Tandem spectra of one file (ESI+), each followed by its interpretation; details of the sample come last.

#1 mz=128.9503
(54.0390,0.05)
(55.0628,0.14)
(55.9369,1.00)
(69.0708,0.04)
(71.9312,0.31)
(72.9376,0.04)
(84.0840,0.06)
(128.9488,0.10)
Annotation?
Likely inorganic or metal-containing ion. (p = 0.80). It comes off at 16.1 min.

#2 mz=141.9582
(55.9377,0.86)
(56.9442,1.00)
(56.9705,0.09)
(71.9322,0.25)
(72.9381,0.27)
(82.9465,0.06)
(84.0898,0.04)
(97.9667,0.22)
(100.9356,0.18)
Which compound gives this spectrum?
Likely inorganic or metal-containing ion. (p = 0.80). It comes off at 16.1 min.

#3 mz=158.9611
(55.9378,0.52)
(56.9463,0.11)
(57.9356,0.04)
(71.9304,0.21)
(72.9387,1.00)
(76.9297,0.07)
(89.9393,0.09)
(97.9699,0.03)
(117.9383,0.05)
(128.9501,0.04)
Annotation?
Likely inorganic or metal-containing ion. (p = 0.80). It comes off at 16.1 min.

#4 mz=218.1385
(56.0551,0.06)
(70.0658,0.05) [C4H8N+]
(84.0822,0.31)
(126.0903,0.03)
(128.1125,0.07)
(138.0822,0.05)
(152.1050,0.07)
(156.1007,0.13)
(182.1218,0.04)
(200.1290,1.00) [C10H18NO3+ loss of H2O]
What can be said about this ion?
Tentative composition C10H20NO4+. This spectrum alone may not be enough to confirm it. (p = 0.78). It comes off at 16.1 min.

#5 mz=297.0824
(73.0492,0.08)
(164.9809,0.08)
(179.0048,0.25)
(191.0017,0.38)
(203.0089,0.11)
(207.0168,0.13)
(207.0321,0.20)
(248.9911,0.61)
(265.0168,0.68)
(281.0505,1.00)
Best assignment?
Likely siloxane background ion. (p = 0.95). It comes off at 16.1 min.

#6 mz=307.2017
(69.0719,0.08)
(82.9921,0.06)
(86.0972,0.36) [C5H12N+]
(91.0508,0.07) [C2H7N2O2+]
(103.0535,0.10) [C8H7+]
(120.0830,1.00)
(135.0799,0.08) [C9H11O+]
(149.0279,0.05)
(194.1185,0.70) [C11H16NO2+]
(278.1531,0.07)
Which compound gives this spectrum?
C17H27N2O3+; most likely C17H26N2O3 as [M+H]+. No structure assigned. Likely class: Carboxylic acids and derivatives. (p = 0.97). It comes off at 16.1 min.
Candidates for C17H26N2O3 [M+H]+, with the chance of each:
- CCOC(=O)C(Cc1ccccc1)NC(=O)C(N)CC(C)C: 7%
- CCOC(=O)C(Cc1ccccc1)NC(=O)C(N)C(C)CC (in silico): 6%
- not listed: 87%

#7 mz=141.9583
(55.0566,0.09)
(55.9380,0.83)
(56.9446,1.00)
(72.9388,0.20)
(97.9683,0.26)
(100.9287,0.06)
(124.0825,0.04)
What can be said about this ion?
Likely inorganic or metal-containing ion. (p = 0.80). It comes off at 16.2 min.

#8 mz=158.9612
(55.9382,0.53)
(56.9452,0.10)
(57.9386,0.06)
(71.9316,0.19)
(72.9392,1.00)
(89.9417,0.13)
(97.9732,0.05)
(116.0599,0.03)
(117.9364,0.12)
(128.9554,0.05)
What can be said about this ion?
Likely inorganic or metal-containing ion. (p = 0.80). It comes off at 16.2 min.

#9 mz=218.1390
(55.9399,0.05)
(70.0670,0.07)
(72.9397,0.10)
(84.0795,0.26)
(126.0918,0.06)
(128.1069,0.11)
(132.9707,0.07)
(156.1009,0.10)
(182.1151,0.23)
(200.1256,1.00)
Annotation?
Tentative composition C10H20NO4+. This spectrum alone may not be enough to confirm it. It comes off at 16.2 min.

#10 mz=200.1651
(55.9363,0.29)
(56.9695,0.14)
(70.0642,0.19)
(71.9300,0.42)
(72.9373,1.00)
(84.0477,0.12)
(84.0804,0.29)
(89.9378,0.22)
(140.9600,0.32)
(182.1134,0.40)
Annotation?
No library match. No formula scored well. Fragments with one fitting formula: 84.0804 C5H10N+, 70.0642 C4H8N+. It comes off at 16.3 min.

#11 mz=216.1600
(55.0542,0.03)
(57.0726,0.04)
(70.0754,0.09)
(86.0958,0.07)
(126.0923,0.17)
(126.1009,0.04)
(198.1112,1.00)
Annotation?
Tentative composition C11H22NO3+. This scan alone may not settle the call. It comes off at 16.5 min.

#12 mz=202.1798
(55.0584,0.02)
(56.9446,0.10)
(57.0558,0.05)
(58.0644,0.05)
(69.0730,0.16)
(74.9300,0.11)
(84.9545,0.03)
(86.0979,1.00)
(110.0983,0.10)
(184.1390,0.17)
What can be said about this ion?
Tentative composition C11H24NO2+. This spectrum alone may not be enough to confirm it. It comes off at 16.5 min.

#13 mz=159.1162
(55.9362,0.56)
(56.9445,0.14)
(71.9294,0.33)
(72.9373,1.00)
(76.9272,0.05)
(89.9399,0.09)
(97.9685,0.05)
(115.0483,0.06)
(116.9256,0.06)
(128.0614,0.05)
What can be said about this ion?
Tentative composition C12H15+. This spectrum alone may not be enough to confirm it. Some main peaks are unassigned, so the spectrum may be mixed. It comes off at 16.6 min.

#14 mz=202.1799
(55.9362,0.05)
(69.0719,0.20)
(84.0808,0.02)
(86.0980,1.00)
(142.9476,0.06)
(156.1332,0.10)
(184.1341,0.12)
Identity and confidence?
Tentative composition C11H24NO2+. This spectrum alone may not be enough to confirm it. Some main peaks are unassigned, so the spectrum may be mixed. It comes off at 16.6 min.

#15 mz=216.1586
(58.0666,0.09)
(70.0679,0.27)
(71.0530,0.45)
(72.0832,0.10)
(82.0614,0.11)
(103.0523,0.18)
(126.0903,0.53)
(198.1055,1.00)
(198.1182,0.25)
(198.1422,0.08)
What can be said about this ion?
Tentative composition C11H22NO3+. Some main peaks are unassigned, so the spectrum may be mixed. It comes off at 16.6 min.

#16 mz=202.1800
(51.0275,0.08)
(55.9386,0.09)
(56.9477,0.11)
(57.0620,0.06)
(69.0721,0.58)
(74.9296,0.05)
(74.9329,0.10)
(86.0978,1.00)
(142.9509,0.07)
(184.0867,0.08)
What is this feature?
Tentative composition C11H24NO2+. This spectrum alone may not be enough to confirm it. It comes off at 16.6 min.

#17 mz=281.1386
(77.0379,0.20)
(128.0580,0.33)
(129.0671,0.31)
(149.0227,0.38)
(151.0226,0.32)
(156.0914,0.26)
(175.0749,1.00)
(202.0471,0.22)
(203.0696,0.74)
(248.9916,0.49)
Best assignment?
C15H21O5+; most likely C15H20O5 as [M+H]+. No structure assigned. Some main peaks are unassigned, so the spectrum may be mixed. It comes off at 16.6 min.

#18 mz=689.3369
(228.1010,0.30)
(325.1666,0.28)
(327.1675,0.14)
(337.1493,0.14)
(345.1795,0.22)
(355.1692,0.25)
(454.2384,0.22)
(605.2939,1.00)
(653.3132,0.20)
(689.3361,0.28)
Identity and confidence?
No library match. Candidate ion formulas, none certain: C38H49N4O6S+, score 0.09. It comes off at 16.7 min.

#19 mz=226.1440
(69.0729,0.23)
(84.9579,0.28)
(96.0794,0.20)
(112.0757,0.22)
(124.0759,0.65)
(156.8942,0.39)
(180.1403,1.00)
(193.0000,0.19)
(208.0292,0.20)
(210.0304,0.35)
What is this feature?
C12H20NO3+; most likely C12H19NO3 as [M+H]+. No structure assigned. It comes off at 16.8 min.

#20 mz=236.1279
(55.9352,0.09)
(77.0402,0.25)
(86.0963,0.14) [C5H12N+]
(93.0629,0.06)
(93.0690,0.06) [C7H9+]
(103.0531,0.27)
(120.0802,1.00) [C8H10N+]
What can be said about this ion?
Tentative composition C13H18NO3+. This spectrum alone may not be enough to confirm it. (p = 0.66). It comes off at 16.8 min.
Candidates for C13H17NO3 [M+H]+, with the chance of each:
- 2-(2-methylpropanoylamino)-3-phenylpropanoic acid, CC(C)C(=O)NC(Cc1ccccc1)C(=O)O: 30%
- not listed: 70%

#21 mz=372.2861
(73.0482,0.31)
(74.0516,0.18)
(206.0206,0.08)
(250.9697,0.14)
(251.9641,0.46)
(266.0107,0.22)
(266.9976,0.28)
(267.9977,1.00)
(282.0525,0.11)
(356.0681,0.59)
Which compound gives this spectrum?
Tentative composition C19H38N3O4+. Some main peaks are unassigned, so the spectrum may be mixed. It comes off at 16.9 min.

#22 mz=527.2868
(72.0828,0.27)
(120.0809,0.62) [C8H10N+]
(165.0549,0.08) [C9H9O3+]
(171.1484,0.08) [C9H19N2O+]
(182.0790,0.22)
(219.1485,1.00) [C13H19N2O+]
(247.1443,0.91) [C14H19N2O2+]
(281.1484,0.71) [C14H21N2O4+]
(346.2135,0.45) [C19H28N3O3+]
(527.2887,0.39) [precursor]
Annotation?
Tentatively Bilaid B, CC(C)C(NC(=O)C(N)Cc1ccccc1)C(=O)NC(C(=O)NC(Cc1ccc(O)cc1)C(=O)O)C(C)C or a related isomer (C28H38N4O6, [M+H]+). (p = 0.64). It comes off at 16.9 min.
Candidates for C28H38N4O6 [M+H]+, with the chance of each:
- Bilaid B, CC(C)C(NC(=O)C(N)Cc1ccccc1)C(=O)NC(C(=O)NC(Cc1ccc(O)cc1)C(=O)O)C(C)C: 64%
- not listed: 36%

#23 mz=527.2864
(72.0826,0.24)
(120.0814,0.55) [C8H10N+]
(182.0801,0.16)
(199.1442,0.08) [C10H19N2O2+]
(219.1495,1.00) [C13H19N2O+]
(247.1444,0.86) [C14H19N2O2+]
(281.1489,0.66) [C14H21N2O4+]
(301.1963,0.06) [C23H25+]
(346.2133,0.42) [C19H28N3O3+]
(527.2835,0.69) [precursor]
Which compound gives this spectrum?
Tentatively Bilaid B, CC(C)C(NC(=O)C(N)Cc1ccccc1)C(=O)NC(C(=O)NC(Cc1ccc(O)cc1)C(=O)O)C(C)C or a related isomer (C28H38N4O6, [M+H]+). (p = 0.64). It comes off at 16.9 min.
Candidates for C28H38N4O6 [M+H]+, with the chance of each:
- Bilaid B, CC(C)C(NC(=O)C(N)Cc1ccccc1)C(=O)NC(C(=O)NC(Cc1ccc(O)cc1)C(=O)O)C(C)C: 64%
- not listed: 36%

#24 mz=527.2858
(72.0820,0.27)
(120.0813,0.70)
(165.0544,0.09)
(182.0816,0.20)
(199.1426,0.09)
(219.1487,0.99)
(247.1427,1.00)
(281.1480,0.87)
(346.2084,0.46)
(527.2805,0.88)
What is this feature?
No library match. No formula scored well. Fragments with one fitting formula: 120.0813 C8H10N+, 72.0820 C4H10N+. It comes off at 16.9 min.

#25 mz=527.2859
(72.0816,0.24) [C4H10N+]
(120.0816,0.50) [C8H10N+]
(182.0814,0.18) [C9H12NO3+]
(199.1433,0.08) [C10H19N2O2+]
(219.1494,0.95) [C13H19N2O+]
(247.1442,1.00) [C14H19N2O2+]
(281.1514,0.70) [C14H21N2O4+]
(301.1868,0.10) [C13H25N4O4+]
(346.2146,0.44)
(527.2855,0.70) [precursor]
What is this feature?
Tentatively Bilaid B, CC(C)C(NC(=O)C(N)Cc1ccccc1)C(=O)NC(C(=O)NC(Cc1ccc(O)cc1)C(=O)O)C(C)C or a related isomer (C28H38N4O6, [M+H]+). Likely class: Carboxylic acids and derivatives. (p = 0.64). It comes off at 17.0 min.
Candidates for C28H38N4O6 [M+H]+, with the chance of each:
- Bilaid B, CC(C)C(NC(=O)C(N)Cc1ccccc1)C(=O)NC(C(=O)NC(Cc1ccc(O)cc1)C(=O)O)C(C)C: 64%
- not listed: 36%

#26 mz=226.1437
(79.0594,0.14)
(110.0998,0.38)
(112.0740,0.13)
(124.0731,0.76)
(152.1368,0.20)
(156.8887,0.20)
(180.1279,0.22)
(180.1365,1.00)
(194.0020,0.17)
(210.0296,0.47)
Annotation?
Tentative composition C12H20NO3+. This spectrum alone may not be enough to confirm it. Some main peaks are unassigned, so the spectrum may be mixed. It comes off at 17.0 min.

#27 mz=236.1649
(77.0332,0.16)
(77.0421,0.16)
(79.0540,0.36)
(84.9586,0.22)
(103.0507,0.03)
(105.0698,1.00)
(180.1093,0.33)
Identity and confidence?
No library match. No formula scored well. Fragments with one fitting formula: 105.0698 C8H9+, 79.0540 C6H7+. It comes off at 17.0 min.

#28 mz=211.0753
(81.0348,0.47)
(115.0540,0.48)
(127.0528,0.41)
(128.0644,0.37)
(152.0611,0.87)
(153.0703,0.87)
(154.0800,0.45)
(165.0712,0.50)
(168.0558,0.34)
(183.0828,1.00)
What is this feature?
Ion formula C14H11O2+; adduct and structure open. Another ion of the same compound would help confirm this. It comes off at 17.1 min.

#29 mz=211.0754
(77.0401,0.25)
(81.0348,0.46) [C5H5O+]
(115.0518,0.29)
(127.0543,0.31) [C10H7+ loss of C4H4O2]
(152.0625,0.47) [C12H8+•]
(153.0717,0.78)
(155.0843,0.48)
(165.0701,0.56) [C13H9+ loss of CH2O2]
(181.0699,0.22)
(183.0801,1.00) [C13H11O+ loss of CO]
What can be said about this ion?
Ion formula C14H11O2+; adduct and structure open. This scan alone may not settle the call. (p = 0.98). It comes off at 17.1 min.

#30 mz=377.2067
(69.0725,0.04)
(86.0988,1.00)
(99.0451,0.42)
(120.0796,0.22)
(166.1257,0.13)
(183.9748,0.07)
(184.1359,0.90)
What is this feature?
C20H29N2O5+; most likely C20H28N2O5 as [M+H]+. No structure assigned. Some main peaks are unassigned, so the spectrum may be mixed. It comes off at 17.3 min.

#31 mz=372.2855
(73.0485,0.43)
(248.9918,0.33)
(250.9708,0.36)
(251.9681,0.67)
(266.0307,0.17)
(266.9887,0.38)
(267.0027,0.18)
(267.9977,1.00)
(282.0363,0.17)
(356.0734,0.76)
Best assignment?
Tentative composition C19H38N3O4+. Some main peaks are unassigned, so the spectrum may be mixed. It comes off at 17.4 min.

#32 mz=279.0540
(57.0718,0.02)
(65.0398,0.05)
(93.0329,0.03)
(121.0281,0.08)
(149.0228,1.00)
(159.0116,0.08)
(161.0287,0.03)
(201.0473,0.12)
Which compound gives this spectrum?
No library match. Candidate ion formulas, none certain: C11H11N4O3S+, score 0.75. Top candidate: [M+H]+ of C11H10N4O3S. Under C11H11N4O3S+: peaks explained: 159.0116 C6H7O3S+, 149.0228 C8H5O3+, 121.0281 C7H5O2+, 65.0398 C5H5+. It comes off at 17.5 min.

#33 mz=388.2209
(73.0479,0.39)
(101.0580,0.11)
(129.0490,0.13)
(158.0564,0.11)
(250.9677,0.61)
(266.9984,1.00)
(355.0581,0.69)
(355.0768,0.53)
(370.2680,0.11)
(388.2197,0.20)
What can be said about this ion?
Likely siloxane background ion. This scan alone may not settle the call. (p = 0.93). It comes off at 17.6 min.

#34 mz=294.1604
(95.0592,0.25)
(100.9332,0.15)
(157.0881,0.19) [C11H11N+•]
(169.0854,0.16)
(172.1131,0.52) [C12H14N+]
(174.9332,0.37)
(184.1137,0.63) [C13H14N+]
(219.9809,0.32)
(266.1488,0.20)
(266.1666,1.00) [C17H20N3+ loss of CO]
Identity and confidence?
C18H20N3O+; most likely C18H19N3O as [M+H]+. No structure assigned. (p = 0.84). It comes off at 17.6 min.
Candidates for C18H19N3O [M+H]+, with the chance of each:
- ondansetron, Cc1nccn1CC1CCc2c(c3ccccc3n2C)C1=O: 43%
- not listed: 57%

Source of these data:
Source given for the study: vinegar
Acquired on: Agilent 5977B,  TripleTOF5600
Sample metadata: material: commercial vinegar
Project: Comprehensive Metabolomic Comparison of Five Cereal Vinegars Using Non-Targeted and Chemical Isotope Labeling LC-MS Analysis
